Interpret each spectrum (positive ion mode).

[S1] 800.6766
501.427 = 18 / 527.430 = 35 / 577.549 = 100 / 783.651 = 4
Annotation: Composition C50H90NO6+; not identified further. A better scan would help confirm this. Some main peaks are unassigned, so the spectrum may be mixed. Retention time: 26.1 min.

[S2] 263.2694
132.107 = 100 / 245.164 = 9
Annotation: Best ion formula, uncertain: C14H35N2O2+. A better scan would help confirm this. Some main peaks are unassigned, so the spectrum may be mixed. Retention time: 25.3 min.

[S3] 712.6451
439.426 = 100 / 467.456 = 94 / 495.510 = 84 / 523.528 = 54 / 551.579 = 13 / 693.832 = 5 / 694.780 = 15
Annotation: Composition C43H86NO6+; not identified further. A better scan would help confirm this. Retention time: 26.0 min.

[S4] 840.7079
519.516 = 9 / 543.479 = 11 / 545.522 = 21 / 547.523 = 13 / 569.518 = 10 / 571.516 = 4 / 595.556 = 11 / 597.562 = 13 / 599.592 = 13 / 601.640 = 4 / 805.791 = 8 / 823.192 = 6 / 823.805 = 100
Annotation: Best ion formula, uncertain: C53H94NO6+. Some main peaks are unassigned, so the spectrum may be mixed. Retention time: 25.9 min.

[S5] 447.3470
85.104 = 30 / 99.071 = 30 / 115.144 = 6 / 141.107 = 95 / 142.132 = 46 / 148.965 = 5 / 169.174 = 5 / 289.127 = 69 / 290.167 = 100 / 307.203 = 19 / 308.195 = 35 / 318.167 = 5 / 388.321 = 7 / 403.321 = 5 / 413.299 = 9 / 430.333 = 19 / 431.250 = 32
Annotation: Best ion formula, uncertain: C28H47O4+. A better scan would help confirm this. Some main peaks are unassigned, so the spectrum may be mixed. Retention time: 25.7 min.

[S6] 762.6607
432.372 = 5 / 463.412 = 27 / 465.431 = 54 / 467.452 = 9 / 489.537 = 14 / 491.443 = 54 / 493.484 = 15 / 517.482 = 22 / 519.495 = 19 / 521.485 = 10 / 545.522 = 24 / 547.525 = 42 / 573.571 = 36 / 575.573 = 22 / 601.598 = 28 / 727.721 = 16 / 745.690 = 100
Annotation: Best ion formula, uncertain: C47H88NO6+. A better scan would help confirm this. Retention time: 25.6 min.

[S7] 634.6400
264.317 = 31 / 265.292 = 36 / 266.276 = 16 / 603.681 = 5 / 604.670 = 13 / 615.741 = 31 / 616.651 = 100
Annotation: Best ion formula, uncertain: C42H82NO2+. The selected precursor is its M+2 isotope peak. Retention time: 25.4 min.

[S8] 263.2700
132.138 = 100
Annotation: Best ion formula, uncertain: C14H35N2O2+. Confidence 0.74. Retention time: 26.1 min.
Fragment ions: m/z 132.138 C7H18NO+

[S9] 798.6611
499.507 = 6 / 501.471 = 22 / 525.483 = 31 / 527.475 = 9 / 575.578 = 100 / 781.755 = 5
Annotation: Best ion formula, uncertain: C50H88NO6+. Retention time: 25.5 min.
Fragment ions: m/z 575.578 C39H75O2+; m/z 499.507 C32H67O3+

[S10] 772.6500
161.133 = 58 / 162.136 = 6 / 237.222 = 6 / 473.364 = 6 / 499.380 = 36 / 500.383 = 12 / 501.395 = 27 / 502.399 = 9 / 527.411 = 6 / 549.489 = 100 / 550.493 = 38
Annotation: Best ion formula, uncertain: C49H87O6+. The selected precursor is its M+1 isotope peak. Confidence 0.51. Retention time: 25.4 min.

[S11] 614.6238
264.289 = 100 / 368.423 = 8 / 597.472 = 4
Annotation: Best ion formula, uncertain: C42H80NO+. Another ion of the same compound would help confirm this. Some main peaks are unassigned, so the spectrum may be mixed. Retention time: 25.4 min.

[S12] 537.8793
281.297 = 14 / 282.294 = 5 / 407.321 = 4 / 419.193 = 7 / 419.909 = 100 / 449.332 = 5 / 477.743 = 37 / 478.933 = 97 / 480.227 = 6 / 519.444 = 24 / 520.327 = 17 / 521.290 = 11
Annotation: Likely inorganic or metal-containing ion. A better scan would help confirm this. Confidence 0.78. Retention time: 26.0 min.

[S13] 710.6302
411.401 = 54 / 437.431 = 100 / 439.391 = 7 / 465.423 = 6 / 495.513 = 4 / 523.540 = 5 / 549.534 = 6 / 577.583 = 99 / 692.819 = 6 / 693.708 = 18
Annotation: Best ion formula, uncertain: C43H84NO6+. A better scan would help confirm this. Retention time: 25.5 min.

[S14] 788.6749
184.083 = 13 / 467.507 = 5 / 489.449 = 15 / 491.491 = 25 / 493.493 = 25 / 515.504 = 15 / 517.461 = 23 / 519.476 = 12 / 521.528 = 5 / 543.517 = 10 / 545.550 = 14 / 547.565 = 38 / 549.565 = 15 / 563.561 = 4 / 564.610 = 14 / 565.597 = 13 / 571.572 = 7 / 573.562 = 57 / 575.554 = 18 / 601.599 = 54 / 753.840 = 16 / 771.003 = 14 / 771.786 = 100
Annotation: Best ion formula, uncertain: C49H90NO6+. Retention time: 25.8 min.

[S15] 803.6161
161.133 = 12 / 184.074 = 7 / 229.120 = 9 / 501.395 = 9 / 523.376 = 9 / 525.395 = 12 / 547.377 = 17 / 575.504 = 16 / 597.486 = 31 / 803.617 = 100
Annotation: C50H84NaO6+; most likely C50H84O6 as [M+Na]+. No structure assigned. Confidence 0.78. Retention time: 25.6 min.
Fragment ions: m/z 803.617 precursor; m/z 575.504 C37H67O4+; m/z 547.377 C34H52NaO4+; m/z 525.395 C34H53O4+; m/z 501.395 C32H53O4+; m/z 229.120 C13H18NaO2+; m/z 184.074 C9H12O4+•; m/z 161.133 C12H17+

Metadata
Species: Homo sapiens
MS platform: LTQ Velos ETD
Method: LC-MS/MS lipidomics positive mode
Clinical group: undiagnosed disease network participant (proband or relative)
Material: blood plasma
Title: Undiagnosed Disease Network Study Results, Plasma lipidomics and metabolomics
